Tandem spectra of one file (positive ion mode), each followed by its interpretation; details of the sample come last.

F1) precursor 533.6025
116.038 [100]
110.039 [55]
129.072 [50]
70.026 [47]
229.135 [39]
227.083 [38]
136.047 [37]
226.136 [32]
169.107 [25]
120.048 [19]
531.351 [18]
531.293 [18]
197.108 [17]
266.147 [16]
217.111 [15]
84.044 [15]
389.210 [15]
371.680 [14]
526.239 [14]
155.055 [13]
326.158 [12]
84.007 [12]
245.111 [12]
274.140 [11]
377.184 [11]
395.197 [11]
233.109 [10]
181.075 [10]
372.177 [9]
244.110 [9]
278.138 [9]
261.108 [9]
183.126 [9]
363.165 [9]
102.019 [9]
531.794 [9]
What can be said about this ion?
By mass alone: 102.019 C3H4NO3+, 84.044 C4H6NO+, 84.007 C3H2NO2+. tR 4.3 min.

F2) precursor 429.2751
429.275 [100] C25H37N2O4+ precursor
387.227 [10] C22H31N2O4+
110.039 [3]
388.229 [2]
70.025 [2]
269.091 [2]
397.156 [1]
129.073 [1]
84.007 [1]
174.101 [1]
235.100 [1]
266.109 [1]
86.059 [1] C4H8NO+
359.199 [1]
217.097 [1] C12H13N2O2+
101.037 [1]
207.102 [1] C12H15O3+
What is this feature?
Best ion formula, uncertain: C25H37N2O4+. tR 4.4 min.

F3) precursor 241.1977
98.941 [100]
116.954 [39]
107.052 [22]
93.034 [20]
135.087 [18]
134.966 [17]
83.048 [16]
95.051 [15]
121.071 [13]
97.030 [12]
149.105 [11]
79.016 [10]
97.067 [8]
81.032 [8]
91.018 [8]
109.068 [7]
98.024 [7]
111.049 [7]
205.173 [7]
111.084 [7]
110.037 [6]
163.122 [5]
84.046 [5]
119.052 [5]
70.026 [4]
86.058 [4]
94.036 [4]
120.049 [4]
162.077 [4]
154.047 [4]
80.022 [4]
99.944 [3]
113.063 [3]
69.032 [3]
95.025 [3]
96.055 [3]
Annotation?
Unassigned. tR 4.6 min.

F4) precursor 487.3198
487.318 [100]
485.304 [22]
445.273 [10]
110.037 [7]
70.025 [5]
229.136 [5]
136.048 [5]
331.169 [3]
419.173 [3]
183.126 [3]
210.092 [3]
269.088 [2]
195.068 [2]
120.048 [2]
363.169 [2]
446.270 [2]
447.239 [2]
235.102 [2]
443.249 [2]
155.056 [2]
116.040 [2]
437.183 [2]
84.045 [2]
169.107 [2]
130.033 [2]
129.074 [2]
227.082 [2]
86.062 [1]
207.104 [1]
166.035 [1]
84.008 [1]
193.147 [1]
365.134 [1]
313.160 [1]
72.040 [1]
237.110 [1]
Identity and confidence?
Precursor loses C3H6 to 445.273. By mass alone: 84.045 C4H6NO+, 84.008 C3H2NO2+. tR 4.7 min.

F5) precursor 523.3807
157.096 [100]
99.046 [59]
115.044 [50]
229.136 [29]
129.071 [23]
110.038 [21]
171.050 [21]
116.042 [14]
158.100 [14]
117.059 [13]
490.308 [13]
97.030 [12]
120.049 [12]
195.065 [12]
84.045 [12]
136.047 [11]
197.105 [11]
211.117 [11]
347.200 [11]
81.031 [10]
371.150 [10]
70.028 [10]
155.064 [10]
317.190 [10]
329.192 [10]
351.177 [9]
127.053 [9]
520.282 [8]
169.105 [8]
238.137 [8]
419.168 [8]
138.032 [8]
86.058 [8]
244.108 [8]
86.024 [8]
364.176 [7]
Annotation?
By mass alone: 127.053 C10H7+, 86.024 C3H4NO2+, 84.045 C4H6NO+. tR 4.9 min.

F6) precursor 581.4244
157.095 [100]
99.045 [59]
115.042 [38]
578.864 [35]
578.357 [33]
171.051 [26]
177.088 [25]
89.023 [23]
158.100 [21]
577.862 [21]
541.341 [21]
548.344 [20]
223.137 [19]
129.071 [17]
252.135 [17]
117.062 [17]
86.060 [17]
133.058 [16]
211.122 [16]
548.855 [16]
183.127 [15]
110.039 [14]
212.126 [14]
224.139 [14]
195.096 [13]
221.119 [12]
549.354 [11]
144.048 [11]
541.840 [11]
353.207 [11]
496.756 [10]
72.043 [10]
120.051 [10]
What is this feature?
By mass alone: 89.023 C3H5O3+, 86.060 C4H8NO+. tR 5.1 min.

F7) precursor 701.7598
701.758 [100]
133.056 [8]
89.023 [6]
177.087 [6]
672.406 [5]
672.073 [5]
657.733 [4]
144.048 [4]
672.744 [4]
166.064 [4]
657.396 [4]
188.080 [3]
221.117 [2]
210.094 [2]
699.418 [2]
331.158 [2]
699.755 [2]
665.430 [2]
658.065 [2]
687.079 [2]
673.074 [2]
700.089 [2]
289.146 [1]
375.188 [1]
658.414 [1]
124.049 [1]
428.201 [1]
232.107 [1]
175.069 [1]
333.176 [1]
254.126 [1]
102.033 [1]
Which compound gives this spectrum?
By mass alone: 102.033 C7H4N+, 89.023 C3H5O3+. tR 5.2 min.

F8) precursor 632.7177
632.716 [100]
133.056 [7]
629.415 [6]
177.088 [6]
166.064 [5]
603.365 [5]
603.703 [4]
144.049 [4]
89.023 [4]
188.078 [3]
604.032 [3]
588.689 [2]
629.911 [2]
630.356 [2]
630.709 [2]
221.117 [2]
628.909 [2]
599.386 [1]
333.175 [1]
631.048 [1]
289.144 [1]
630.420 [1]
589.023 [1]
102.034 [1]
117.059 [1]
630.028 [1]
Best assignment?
By mass alone: 102.034 C7H4N+, 89.023 C3H5O3+. tR 5.4 min.

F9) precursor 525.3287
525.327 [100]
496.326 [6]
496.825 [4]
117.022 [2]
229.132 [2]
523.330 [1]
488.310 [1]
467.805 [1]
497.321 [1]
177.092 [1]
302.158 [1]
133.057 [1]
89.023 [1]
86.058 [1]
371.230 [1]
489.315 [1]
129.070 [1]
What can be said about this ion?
By mass alone: 129.070 C10H9+, 89.023 C3H5O3+. tR 5.5 min.

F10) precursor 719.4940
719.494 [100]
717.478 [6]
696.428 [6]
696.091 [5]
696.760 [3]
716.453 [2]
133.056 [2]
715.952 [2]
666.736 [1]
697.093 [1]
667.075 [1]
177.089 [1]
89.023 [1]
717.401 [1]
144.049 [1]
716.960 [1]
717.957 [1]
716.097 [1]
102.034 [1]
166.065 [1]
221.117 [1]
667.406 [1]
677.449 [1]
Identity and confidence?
By mass alone: 102.034 C7H4N+, 89.023 C3H5O3+. tR 5.5 min.

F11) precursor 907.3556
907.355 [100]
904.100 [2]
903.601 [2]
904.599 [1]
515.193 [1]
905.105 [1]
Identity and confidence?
Best ion formula, uncertain: C42H60NaO20+. This scan alone may not settle the call. tR 6.6 min.

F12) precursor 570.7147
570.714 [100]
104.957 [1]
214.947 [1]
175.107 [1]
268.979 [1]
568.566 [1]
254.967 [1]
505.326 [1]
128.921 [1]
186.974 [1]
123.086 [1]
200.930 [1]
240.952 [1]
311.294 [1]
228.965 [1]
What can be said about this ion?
Reads as inorganic or metal-containing ion. tR 7.2 min.

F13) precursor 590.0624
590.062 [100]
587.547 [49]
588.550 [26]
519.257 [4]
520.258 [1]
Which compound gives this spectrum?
Reads as inorganic or metal-containing ion. This scan alone may not settle the call. tR 7.4 min.

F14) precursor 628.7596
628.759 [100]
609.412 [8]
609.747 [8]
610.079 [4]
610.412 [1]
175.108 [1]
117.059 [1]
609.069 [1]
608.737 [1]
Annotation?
Reads as inorganic or metal-containing ion. This scan alone may not settle the call. tR 7.6 min.

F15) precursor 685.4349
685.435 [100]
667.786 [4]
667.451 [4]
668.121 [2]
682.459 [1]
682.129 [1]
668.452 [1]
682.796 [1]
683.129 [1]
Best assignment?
Best ion formula, uncertain: C42H63NaO4P+. Another ion of the same compound would help confirm this. tR 8.2 min.

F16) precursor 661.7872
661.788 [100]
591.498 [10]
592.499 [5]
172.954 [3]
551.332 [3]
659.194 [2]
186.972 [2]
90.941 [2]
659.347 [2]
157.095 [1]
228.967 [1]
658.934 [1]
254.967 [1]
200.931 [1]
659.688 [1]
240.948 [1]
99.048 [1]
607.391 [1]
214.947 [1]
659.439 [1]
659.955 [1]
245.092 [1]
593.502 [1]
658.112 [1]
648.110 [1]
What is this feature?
Reads as inorganic or metal-containing ion. This scan alone may not settle the call. tR 9.0 min.

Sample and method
Species: Paenibacillus
Mass spectrometer: impact HD
Preparation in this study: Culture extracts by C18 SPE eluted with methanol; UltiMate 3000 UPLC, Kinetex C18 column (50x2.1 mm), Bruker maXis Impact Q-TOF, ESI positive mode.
Run details: material: bacterial culture extract; medium: BHI; time: 48 h; treatment: no additive
Dataset: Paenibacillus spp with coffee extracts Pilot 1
Keywords: Paenibacillus, Coffee
